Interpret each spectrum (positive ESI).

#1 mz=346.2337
56.050,21;70.065,60 "C4H8N+";72.081,90 "C4H10N+";74.060,73 "C3H8NO+";84.045,34;84.081,24;86.096,342 "C5H12N+";101.071,161 "C4H9N2O+";110.071,24;120.081,36;129.102,24;132.102,30;142.123,61 "C8H16NO+";143.118,58 "C7H15N2O+";187.144,1000 "C9H19N2O2+";188.148,114;215.139,196 "C10H19N2O3+";216.143,25
Result: Tentatively Thr-Leu-Ile, CCC(C)C(NC(=O)C(CC(C)C)NC(=O)C(N)C(C)O)C(=O)O or a related isomer (C16H31N3O5, [M+H]+). Likely class: Polypeptides. Eluted at 2.1 min.
Candidates for C16H31N3O5 [M+H]+, with the chance of each: Thr-Ile-Ile, CCC(C)C(NC(=O)C(NC(=O)C(N)C(C)O)C(C)CC)C(=O)O (13%); Thr-Ile-Leu, CCC(C)C(NC(=O)C(N)C(C)O)C(=O)NC(CC(C)C)C(=O)O (7%); Thr-Leu-Ile, CCC(C)C(NC(=O)C(CC(C)C)NC(=O)C(N)C(C)O)C(=O)O (5%); other (75%)

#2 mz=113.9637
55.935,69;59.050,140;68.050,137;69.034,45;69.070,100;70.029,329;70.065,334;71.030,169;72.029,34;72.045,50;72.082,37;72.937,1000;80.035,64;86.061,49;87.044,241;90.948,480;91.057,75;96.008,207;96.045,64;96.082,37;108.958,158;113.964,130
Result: Likely iron adduct ion: FeC2H4NO+. Eluted at 2.2 min.

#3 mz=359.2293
69.070,40;70.065,122 "C4H8N+";72.081,75 "C4H10N+";86.096,1000 "C5H12N+";87.055,30;87.100,53;120.081,52 "C8H10N+";132.102,76 "C6H14NO2+";141.102,70 "C7H13N2O+";155.118,85 "C8H15N2O+";166.086,29;183.113,130 "C9H15N2O2+";200.140,411 "C9H18N3O2+";201.124,142 "C9H17N2O3+";201.143,47;211.108,30;212.092,35;228.134,155 "C10H18N3O3+";229.118,100 "C10H17N2O4+";234.149,30;246.145,43 "C10H20N3O4+";247.128,32
Result: Tentatively Leu-Asn-Ile, CCC(C)C(NC(=O)C(CC(N)=O)NC(=O)C(N)CC(C)C)C(=O)O or a related isomer (C16H30N4O5, [M+H]+). Eluted at 2.2 min.
Candidates for C16H30N4O5 [M+H]+, with the chance of each: Leu-Asn-Ile, CCC(C)C(NC(=O)C(CC(N)=O)NC(=O)C(N)CC(C)C)C(=O)O (17%); Ile-Asn-Ile, CCC(C)C(N)C(=O)NC(CC(N)=O)C(=O)NC(C(=O)O)C(C)CC (12%); Ile-Asn-Leu, CCC(C)C(N)C(=O)NC(CC(N)=O)C(=O)NC(CC(C)C)C(=O)O (7%); Leu-Asn-Leu, CC(C)CC(N)C(=O)NC(CC(N)=O)C(=O)NC(CC(C)C)C(=O)O (6%); other (58%)

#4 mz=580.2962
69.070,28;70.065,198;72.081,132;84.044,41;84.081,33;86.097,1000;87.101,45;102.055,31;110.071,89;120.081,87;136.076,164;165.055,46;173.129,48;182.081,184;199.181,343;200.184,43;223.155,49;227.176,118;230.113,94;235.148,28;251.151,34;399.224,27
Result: Low-mass fragments fit 120.081 C8H10N+, 86.097 C5H12N+, 72.081 C4H10N+, 70.065 C4H8N+. Possible markers: 86.097 (leucine or isoleucine immonium), 70.065 (proline immonium). Eluted at 2.2 min.

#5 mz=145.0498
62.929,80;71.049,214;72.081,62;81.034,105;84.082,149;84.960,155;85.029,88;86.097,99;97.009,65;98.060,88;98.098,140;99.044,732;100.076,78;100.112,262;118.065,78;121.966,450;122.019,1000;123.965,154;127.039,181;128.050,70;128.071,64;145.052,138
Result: Mass differences fit H2O to 127.039, CH2O2 to 99.044, CH2O2 + H2O to 81.034, C2H2O3 to 71.049. Low-mass fragments fit 85.029 C4H5O2+. Eluted at 2.1 min.

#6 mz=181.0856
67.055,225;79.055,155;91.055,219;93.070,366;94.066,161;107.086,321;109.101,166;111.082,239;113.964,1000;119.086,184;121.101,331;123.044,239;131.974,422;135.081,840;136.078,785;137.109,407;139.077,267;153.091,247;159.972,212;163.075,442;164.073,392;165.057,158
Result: Mass differences fit H2O to 163.075, CO to 153.091, CH2O2 to 135.081, C2H2O3 to 107.086. Low-mass fragments fit 121.101 C9H13+, 119.086 C9H11+, 109.101 C8H13+, 107.086 C8H11+, 93.070 C7H9+, 91.055 C7H7+, 79.055 C6H7+, 67.055 C5H7+. Possible markers: 91.055 (benzyl or tropylium). Eluted at 2.1 min.

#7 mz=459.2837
70.065,112 "C4H8N+";72.081,519 "C4H10N+";84.044,44 "C4H6NO+";84.081,36;86.096,1000 "C5H12N+";87.100,54;102.055,78 "C4H8NO2+";118.086,59 "C5H12NO2+";120.081,60 "C8H10N+";129.102,36;136.076,70 "C8H10NO+";183.113,53 "C9H15N2O2+";185.165,58 "C10H21N2O+";197.129,50 "C10H17N2O2+";201.124,243 "C9H17N2O3+";215.139,98 "C10H19N2O3+";217.155,37;229.118,356 "C10H17N2O4+";230.121,43;231.170,217 "C11H23N2O3+";243.134,103 "C11H19N2O4+";342.202,46 "C16H28N3O5+"
Result: Ion formula probably C21H39N4O7+. Eluted at 2.2 min.

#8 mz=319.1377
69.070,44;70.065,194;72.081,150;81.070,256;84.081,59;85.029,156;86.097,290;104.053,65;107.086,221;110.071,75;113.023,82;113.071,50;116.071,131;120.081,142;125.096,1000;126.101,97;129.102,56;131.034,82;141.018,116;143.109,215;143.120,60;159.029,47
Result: Low-mass fragments fit 120.081 C8H10N+, 116.071 C5H10NO2+, 113.023 C5H5O3+, 107.086 C8H11+, 86.097 C5H12N+, 85.029 C4H5O2+, 84.081 C5H10N+, 81.070 C6H9+, 72.081 C4H10N+, 70.065 C4H8N+. Possible markers: 86.097 (leucine or isoleucine immonium), 70.065 (proline immonium). Eluted at 2.1 min.

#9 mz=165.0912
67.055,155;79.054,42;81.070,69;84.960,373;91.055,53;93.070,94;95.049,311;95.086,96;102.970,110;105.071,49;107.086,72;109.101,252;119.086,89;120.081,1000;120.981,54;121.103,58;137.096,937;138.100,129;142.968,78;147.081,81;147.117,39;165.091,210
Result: Mass differences fit CO to 137.096. Low-mass fragments fit 120.081 C8H10N+, 119.086 C9H11+, 109.101 C8H13+, 107.086 C8H11+, 95.086 C7H11+, 93.070 C7H9+, 91.055 C7H7+, 81.070 C6H9+, 67.055 C5H7+. Possible markers: 120.081 (phenylalanine immonium). Eluted at 2.2 min.

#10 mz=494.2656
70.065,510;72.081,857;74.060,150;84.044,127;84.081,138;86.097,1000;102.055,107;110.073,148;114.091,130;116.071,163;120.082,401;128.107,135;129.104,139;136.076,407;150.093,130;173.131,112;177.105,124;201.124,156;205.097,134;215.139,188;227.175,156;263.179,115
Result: Low-mass fragments fit 116.071 C5H10NO2+, 102.055 C4H8NO2+, 86.097 C5H12N+, 84.081 C5H10N+, 84.044 C4H6NO+, 74.060 C3H8NO+, 72.081 C4H10N+, 70.065 C4H8N+. Possible markers: 86.097 (leucine or isoleucine immonium), 70.065 (proline immonium). Eluted at 2.1 min.

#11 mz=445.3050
70.065,90 "C4H8N+";72.081,211 "C4H10N+";84.044,33;86.096,1000 "C5H12N+";87.100,54;102.055,33;157.134,45 "C8H17N2O+";173.129,35;185.129,37;185.165,103 "C10H21N2O+";187.108,33;187.144,37;197.129,38;199.181,86 "C11H23N2O+";201.124,41 "C9H17N2O3+";203.139,83 "C9H19N2O3+";213.160,88 "C11H21N2O2+";215.139,138 "C10H19N2O3+";219.134,51 "C9H19N2O4+";227.175,84 "C12H23N2O2+";233.149,62 "C10H21N2O4+";243.134,101 "C11H19N2O4+"
Result: Ion formula probably C21H41N4O6+. A better scan would help confirm this. Eluted at 2.1 min.

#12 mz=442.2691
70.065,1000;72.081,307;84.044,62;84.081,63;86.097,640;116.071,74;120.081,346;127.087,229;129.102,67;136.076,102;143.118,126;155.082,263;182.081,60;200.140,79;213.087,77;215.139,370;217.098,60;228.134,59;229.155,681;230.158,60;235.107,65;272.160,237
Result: Tentative formulas, best first: C25H36N3O4+ (97% of fragment height). The first would be C25H35N3O4 as [M+H]+. Under C25H36N3O4+: main product ions: 272.160 C12H22N3O4+, 235.107 C12H15N2O3+, 229.155 C11H21N2O3+, 228.134 C10H18N3O3+, 217.098 C12H13N2O2+, 215.139 C10H19N2O3+, 213.087 C9H13N2O4+, 200.140 C9H18N3O2+, 182.081 C9H12NO3+, 155.082 C7H11N2O2+, 143.118 C7H15N2O+, 136.076 C8H10NO+, 129.102 C6H13N2O+, 127.087 C6H11N2O+, 120.081 C8H10N+, 116.071 C5H10NO2+, 86.097 C5H12N+, 84.081 C5H10N+, 84.044 C4H6NO+, 72.081 C4H10N+, 70.065 C4H8N+. Eluted at 2.2 min.

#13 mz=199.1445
55.055,39;69.070,52 "C5H9+";70.065,48 "C4H8N+";72.081,1000 "C4H10N+";73.085,49;74.097,221 "C4H12N+";86.097,263 "C5H12N+";93.070,85 "C7H9+";95.086,44 "C7H11+";100.076,75 "C5H10NO+ (C5H9NO lost)";107.086,41 "C8H11+ (C2H8N2O2 lost)";109.101,48 "C8H13+ (C2H6N2O2 lost)";128.951,87;135.081,108 "C9H11O+ (CH8N2O lost)";137.096,110 "C9H13O+ (CH6N2O lost)";139.076,45 "C8H11O2+ (C2H8N2 lost)";146.961,70;155.070,75;163.075,64;165.091,102;171.149,89 "C9H19N2O+ (CO lost)";173.129,68 "C8H17N2O2+ (C2H2 lost)"
Result: Ion formula probably C10H19N2O2+. Eluted at 2.2 min.
Candidates for C10H20N2O3 [M+H-H2O]+, with the chance of each: Valylvaline, CC(C)C(N)C(=O)NC(C(=O)O)C(C)C (30%); other (70%)

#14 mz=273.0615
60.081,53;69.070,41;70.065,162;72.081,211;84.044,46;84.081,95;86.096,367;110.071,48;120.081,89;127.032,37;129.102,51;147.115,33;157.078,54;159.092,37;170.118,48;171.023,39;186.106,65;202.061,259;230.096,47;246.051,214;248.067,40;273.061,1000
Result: Ion C12H9N4O4+, likely [M+H]+ of C12H8N4O4; structure open. Eluted at 2.2 min.

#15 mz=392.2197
70.065,993 "C4H8N+";72.081,1000 "C4H10N+";84.045,106 "C4H6NO+";86.096,642 "C5H12N+";102.055,170 "C4H8NO2+";104.053,91;116.071,92 "C5H10NO2+";120.081,264 "C8H10N+";128.107,85 "C7H14NO+";129.102,79 "C6H13N2O+";136.076,371 "C8H10NO+";149.023,278 "C8H5O3+";166.086,175 "C9H12NO2+";185.165,85 "C10H21N2O+";201.124,489 "C9H17N2O3+";229.119,344 "C10H17N2O4+";229.154,652 "C11H21N2O3+";230.158,95;233.129,146 "C13H17N2O2+";261.123,87 "C14H17N2O3+";277.118,125 "C14H17N2O4+";392.219,90 "C20H30N3O5+ (precursor)"
Result: Tentatively Tyr-Pro-Ile, CCC(C)C(NC(=O)C1CCCN1C(=O)C(N)Cc1ccc(O)cc1)C(=O)O or a related isomer (C20H29N3O5, [M+H]+). Eluted at 2.2 min.

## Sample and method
Source: Mus musculus
Acquired on: Q-Exactive
Preparation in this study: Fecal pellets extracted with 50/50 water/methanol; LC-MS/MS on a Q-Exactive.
Run details: setting: In chamber; time: collection 7; treatment: intermittent hypoxia (IHH); cage: 9; latitude and longitude as deposited: 32.84 N, 117.26 W; material: feces; extract: 50/50 water/methanol; dose: 4 weeks; genotype: LDLR knockout; medium: high-fat diet
Title: Mouse Fecal Metabolites
